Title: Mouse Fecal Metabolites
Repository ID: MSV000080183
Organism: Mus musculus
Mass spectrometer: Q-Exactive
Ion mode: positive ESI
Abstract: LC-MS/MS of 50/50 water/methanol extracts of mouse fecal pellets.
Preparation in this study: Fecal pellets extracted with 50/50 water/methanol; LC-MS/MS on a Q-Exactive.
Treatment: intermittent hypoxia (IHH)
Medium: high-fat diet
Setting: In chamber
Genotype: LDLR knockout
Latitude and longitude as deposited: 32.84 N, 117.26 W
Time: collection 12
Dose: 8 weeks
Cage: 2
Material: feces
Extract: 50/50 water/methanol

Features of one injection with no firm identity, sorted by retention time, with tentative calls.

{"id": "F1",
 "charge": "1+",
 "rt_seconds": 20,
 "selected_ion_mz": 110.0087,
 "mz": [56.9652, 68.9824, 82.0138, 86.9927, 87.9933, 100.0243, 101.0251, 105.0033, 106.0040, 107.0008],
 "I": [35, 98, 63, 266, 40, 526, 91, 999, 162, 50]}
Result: Likely magnesium adduct ion: MgC3H4NO2+.

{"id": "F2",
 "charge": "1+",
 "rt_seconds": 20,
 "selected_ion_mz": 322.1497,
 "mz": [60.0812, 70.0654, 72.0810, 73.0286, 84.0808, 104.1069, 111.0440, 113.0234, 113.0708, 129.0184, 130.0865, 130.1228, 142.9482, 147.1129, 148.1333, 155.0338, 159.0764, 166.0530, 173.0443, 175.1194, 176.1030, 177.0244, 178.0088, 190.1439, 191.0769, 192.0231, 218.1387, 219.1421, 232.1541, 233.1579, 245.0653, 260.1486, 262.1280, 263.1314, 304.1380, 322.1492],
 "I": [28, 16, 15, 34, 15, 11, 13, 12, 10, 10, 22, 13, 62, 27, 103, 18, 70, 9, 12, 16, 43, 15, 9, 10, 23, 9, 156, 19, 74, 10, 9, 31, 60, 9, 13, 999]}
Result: Tentative composition C13H24NO8+.
Annotated peaks: 60.0812 C3H10N+; 70.0654 C4H8N+; 72.0810 C4H10N+; 73.0286 C3H5O2+; 84.0808 C5H10N+; 104.1069 C5H14NO+; 111.0440 C6H7O2+; 113.0234 C5H5O3+; 129.0184 C5H5O4+; 130.0865 C6H12NO2+; 130.1228 C7H16NO+; 148.1333 C7H18NO2+; 155.0338 C7H7O4+; 173.0443 C7H9O5+; 190.1439 C9H20NO3+; 218.1387 C10H20NO4+; 232.1541 C11H22NO4+ loss of C2H2O4; 245.0653 C10H13O7+ loss of C3H11NO; 260.1486 C12H22NO5+ loss of CH2O3; 262.1280 C11H20NO6+ loss of C2H4O2; 304.1380 C13H22NO7+ loss of H2O; 322.1492 C13H24NO8+ (precursor)

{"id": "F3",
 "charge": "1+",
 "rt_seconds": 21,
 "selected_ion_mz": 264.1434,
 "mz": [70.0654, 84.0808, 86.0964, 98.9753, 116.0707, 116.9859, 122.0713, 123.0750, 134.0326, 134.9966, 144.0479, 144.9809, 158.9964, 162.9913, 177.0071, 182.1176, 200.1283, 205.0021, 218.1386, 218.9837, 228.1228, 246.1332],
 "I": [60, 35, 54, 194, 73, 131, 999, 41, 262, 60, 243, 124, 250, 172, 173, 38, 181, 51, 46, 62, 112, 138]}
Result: Ion formula C11H22NO6+; adduct and structure open. A better scan would help confirm this. Some main peaks are unassigned, so the spectrum may be mixed.

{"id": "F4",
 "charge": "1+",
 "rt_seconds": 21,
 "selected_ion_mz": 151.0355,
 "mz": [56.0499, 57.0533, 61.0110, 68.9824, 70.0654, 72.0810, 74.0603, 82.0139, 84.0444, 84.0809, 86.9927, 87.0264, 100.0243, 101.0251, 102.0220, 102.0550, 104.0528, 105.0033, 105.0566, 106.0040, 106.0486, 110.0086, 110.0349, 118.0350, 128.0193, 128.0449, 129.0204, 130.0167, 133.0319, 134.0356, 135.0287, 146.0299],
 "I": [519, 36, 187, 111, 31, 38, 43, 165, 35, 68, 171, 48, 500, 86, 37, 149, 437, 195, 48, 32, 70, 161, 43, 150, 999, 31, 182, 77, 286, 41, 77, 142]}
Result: Likely magnesium adduct ion: MgC5H7N2O2+. A better scan would help confirm this.

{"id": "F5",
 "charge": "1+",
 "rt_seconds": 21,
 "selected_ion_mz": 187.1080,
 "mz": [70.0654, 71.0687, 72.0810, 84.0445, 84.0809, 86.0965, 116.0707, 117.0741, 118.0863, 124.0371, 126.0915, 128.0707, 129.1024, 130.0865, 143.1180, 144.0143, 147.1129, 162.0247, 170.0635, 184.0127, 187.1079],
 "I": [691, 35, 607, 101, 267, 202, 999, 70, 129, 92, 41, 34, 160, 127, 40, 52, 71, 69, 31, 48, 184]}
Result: [M+H]+ of C8H14N2O3; probably Alanyl-proline, CC(N)C(=O)N1CCCC1C(=O)O or a near isomer. Class: Carboxylic acids and derivatives.
Annotated peaks: 70.0654 C4H8N+; 72.0810 C4H10N+; 84.0445 C4H6NO+; 84.0809 C5H10N+; 86.0965 C5H12N+; 116.0707 C5H10NO2+ loss of C3H5NO; 118.0863 C5H12NO2+ loss of C3H3NO; 126.0915 C7H12NO+ loss of CH3NO2; 129.1024 C6H13N2O+ loss of C2H2O2; 130.0865 C6H12NO2+ loss of C2H3NO; 143.1180 C7H15N2O+ loss of CO2; 187.1079 C8H15N2O3+ (precursor)
Ranked candidates for C8H14N2O3 [M+H]+: Alanyl-proline, CC(N)C(=O)N1CCCC1C(=O)O: 0.73; not listed: 0.27

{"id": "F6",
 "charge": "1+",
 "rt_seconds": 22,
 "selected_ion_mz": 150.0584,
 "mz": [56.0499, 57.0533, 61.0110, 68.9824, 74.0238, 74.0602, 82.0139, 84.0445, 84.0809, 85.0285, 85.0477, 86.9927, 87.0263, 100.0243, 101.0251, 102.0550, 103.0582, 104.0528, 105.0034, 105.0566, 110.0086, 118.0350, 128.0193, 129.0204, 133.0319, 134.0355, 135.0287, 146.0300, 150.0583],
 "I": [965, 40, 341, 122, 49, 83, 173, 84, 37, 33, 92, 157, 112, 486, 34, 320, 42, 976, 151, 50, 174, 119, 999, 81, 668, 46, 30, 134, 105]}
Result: C5H11NO2S, seen as [M+H]+; assigned to Methionine, CSCCC(N)C(=O)O. Class: Carboxylic acids and derivatives.
Annotated peaks: 56.0499 C3H6N+ loss of C2H6O2S; 61.0110 C2H5S+ loss of C3H7NO2; 74.0238 C2H4NO2+ loss of C3H8S; 74.0602 C3H8NO+ loss of C2H4OS; 84.0445 C4H6NO+ loss of CH6OS; 87.0263 C4H7S+ loss of CH5NO2; 102.0550 C4H8NO2+ loss of CH4S; 104.0528 C4H10NS+ loss of CH2O2; 133.0319 C5H9O2S+ loss of NH3; 150.0583 C5H12NO2S+ (precursor)
Ranked candidates for C5H11NO2S [M+H]+: Methionine, CSCCC(N)C(=O)O: 0.92; not listed: 0.08

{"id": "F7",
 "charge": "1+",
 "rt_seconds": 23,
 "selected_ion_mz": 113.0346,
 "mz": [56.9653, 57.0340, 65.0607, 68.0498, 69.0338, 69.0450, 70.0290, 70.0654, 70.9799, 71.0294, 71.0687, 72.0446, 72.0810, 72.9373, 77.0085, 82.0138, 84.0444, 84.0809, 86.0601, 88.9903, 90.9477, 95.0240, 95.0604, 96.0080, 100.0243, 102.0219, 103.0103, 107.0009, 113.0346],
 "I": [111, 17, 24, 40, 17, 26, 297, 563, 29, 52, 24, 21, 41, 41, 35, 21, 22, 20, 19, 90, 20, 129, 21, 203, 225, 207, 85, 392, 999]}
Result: Ion formula C4H5N2O2+; adduct and structure open.

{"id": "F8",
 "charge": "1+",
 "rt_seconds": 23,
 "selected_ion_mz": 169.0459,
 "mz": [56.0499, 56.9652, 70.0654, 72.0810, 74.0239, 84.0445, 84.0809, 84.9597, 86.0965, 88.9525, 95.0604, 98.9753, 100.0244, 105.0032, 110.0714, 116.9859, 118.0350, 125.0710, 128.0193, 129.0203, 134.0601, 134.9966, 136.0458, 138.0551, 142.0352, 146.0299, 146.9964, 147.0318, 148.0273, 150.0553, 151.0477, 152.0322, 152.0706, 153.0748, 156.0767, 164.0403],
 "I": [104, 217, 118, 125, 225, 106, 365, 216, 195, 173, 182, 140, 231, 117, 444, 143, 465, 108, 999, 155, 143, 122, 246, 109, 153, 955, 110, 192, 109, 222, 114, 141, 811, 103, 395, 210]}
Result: Precursor loses HCN to 142.0352.

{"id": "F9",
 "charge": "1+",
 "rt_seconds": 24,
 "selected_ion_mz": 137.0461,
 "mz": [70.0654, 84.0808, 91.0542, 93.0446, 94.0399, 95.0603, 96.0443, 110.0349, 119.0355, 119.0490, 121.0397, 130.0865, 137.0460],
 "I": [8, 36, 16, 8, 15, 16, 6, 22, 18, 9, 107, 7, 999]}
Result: C5H5N4O+; most likely C5H4N4O as [M+H]+. No structure assigned.

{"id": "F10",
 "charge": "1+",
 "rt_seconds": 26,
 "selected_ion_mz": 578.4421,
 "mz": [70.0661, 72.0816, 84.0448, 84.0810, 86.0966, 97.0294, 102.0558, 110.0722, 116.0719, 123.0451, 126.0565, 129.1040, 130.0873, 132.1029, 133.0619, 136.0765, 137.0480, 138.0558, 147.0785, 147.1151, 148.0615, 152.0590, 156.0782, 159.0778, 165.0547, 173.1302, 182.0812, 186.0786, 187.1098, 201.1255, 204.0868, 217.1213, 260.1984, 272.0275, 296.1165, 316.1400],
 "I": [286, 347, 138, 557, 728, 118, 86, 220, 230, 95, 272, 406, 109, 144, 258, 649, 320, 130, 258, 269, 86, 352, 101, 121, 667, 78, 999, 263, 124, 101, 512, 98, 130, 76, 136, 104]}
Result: Small ions: 138.0558 C7H8NO2+, 136.0765 C8H10NO+, 132.1029 C6H14NO2+, 130.0873 C6H12NO2+, 123.0451 C7H7O2+, 116.0719 C5H10NO2+, 102.0558 C4H8NO2+, 97.0294 C5H5O2+, 86.0966 C5H12N+, 84.0810 C5H10N+, 84.0448 C4H6NO+, 72.0816 C4H10N+, 70.0661 C4H8N+. Possible markers: 136.0765 (tyrosine immonium), 86.0966 (leucine or isoleucine immonium), 84.0810 (lysine or pipecolate immonium).

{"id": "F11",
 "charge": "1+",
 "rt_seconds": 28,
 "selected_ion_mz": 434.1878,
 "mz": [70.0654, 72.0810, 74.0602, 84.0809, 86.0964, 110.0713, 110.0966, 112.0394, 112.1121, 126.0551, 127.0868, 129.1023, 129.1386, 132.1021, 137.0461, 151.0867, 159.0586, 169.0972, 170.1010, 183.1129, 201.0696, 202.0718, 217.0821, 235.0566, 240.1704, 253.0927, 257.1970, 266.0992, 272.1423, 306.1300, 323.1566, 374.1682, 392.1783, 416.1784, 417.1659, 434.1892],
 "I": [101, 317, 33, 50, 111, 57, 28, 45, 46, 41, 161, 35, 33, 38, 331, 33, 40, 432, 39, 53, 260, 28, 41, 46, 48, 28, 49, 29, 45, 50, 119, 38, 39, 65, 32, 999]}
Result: C17H32N5O4S2+; most likely C17H31N5O4S2 as [M+H]+. No structure assigned. Class: Carboxylic acids and derivatives.
Annotated peaks: 70.0654 C4H8N+; 72.0810 C4H10N+; 74.0602 C3H8NO+; 84.0809 C5H10N+; 86.0964 C5H12N+; 110.0713 C5H8N3+; 110.0966 C7H12N+; 112.0394 C5H6NO2+; 112.1121 C7H14N+; 126.0551 C6H8NO2+; 127.0868 C6H11N2O+; 129.1023 C6H13N2O+; 129.1386 C7H17N2+; 132.1021 C6H14NO2+; 151.0867 C8H11N2O+; 159.0586 C6H11N2OS+; 169.0972 C8H13N2O2+; 183.1129 C9H15N2O2+; 217.0821 C9H17N2S2+; 240.1704 C12H22N3O2+; 257.1970 C12H25N4O2+; 266.0992 C9H20N3O2S2+; 272.1423 C12H22N3O2S+; 306.1300 C12H24N3O2S2+; 323.1566 C12H27N4O2S2+; 374.1682 C15H28N5O2S2+ loss of C2H4O2; 392.1783 C15H30N5O3S2+ loss of C2H2O; 416.1784 C17H30N5O3S2+ loss of H2O; 434.1892 C17H32N5O4S2+ (precursor)

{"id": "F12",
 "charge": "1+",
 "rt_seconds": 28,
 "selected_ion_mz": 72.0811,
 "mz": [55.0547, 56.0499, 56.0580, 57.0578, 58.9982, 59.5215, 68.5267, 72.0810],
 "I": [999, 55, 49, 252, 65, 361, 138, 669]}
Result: Tentative composition C4H10N+.
Annotated peaks: 55.0547 C4H7+ loss of NH3; 56.0499 C3H6N+ loss of CH4; 72.0810 C4H10N+ (precursor)

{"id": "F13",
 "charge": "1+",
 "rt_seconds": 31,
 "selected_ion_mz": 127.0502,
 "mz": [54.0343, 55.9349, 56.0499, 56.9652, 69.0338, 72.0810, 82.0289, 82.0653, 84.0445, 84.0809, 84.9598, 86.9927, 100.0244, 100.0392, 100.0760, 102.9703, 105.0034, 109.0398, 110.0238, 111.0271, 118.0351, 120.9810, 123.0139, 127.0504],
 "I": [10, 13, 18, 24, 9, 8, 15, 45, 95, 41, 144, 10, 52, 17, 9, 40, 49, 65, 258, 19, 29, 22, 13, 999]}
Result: [M+H]+ of C5H6N2O2, probably Thymine, Cc1cnc(O)nc1O. Class: Diazines.
Annotated peaks: 54.0343 C3H4N+ loss of C2H3NO2; 56.0499 C3H6N+ loss of C2HNO2; 82.0289 C4H4NO+ loss of CH3NO; 84.0445 C4H6NO+ loss of HNCO; 100.0392 C4H6NO2+ loss of HCN; 109.0398 C5H5N2O+ loss of H2O; 110.0238 C5H4NO2+ loss of NH3; 127.0504 C5H7N2O2+ (precursor)
Ranked candidates for C5H6N2O2 [M+H]+: Thymine, Cc1cnc(O)nc1O: 0.87; not listed: 0.13

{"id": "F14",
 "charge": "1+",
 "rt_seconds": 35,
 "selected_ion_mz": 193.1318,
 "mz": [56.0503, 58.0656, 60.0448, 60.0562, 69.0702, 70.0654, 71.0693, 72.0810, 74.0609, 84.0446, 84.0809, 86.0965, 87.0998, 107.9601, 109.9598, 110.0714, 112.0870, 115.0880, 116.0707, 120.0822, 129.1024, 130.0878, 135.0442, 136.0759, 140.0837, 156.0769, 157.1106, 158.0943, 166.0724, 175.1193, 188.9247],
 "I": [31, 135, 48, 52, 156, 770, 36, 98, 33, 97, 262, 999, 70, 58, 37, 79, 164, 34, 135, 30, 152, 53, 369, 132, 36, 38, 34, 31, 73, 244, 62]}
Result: C9H18N2NaO+; most likely C9H18N2O as [M+Na]+. No structure assigned. This ion alone may not settle the call.
Annotated peaks: 58.0656 C3H8N+; 60.0448 C2H6NO+; 69.0702 C5H9+; 70.0654 C4H8N+; 72.0810 C4H10N+; 84.0446 C4H6NO+; 84.0809 C5H10N+; 86.0965 C5H12N+; 129.1024 C6H13N2O+ loss of C3H5Na

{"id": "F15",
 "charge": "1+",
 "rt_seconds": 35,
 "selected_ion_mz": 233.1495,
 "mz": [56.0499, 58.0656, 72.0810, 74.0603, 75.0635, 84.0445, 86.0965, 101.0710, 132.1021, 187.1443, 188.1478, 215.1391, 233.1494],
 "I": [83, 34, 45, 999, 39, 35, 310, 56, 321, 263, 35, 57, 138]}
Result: C10H21N2O4+; most likely C10H20N2O4 as [M+H]+. No structure assigned.
Annotated peaks: 56.0499 C3H6N+; 72.0810 C4H10N+; 74.0603 C3H8NO+; 86.0965 C5H12N+; 101.0710 C4H9N2O+; 132.1021 C6H14NO2+; 187.1443 C9H19N2O2+ loss of CH2O2; 215.1391 C10H19N2O3+ loss of H2O; 233.1494 C10H21N2O4+ (precursor)
Ranked candidates for C10H20N2O4 [M+H]+: Threonylleucine, CC(C)CC(NC(=O)C(N)C(C)O)C(=O)O: 0.30; Thr-Ile, CCC(C)C(NC(=O)C(N)C(C)O)C(=O)O: 0.10; not listed: 0.60
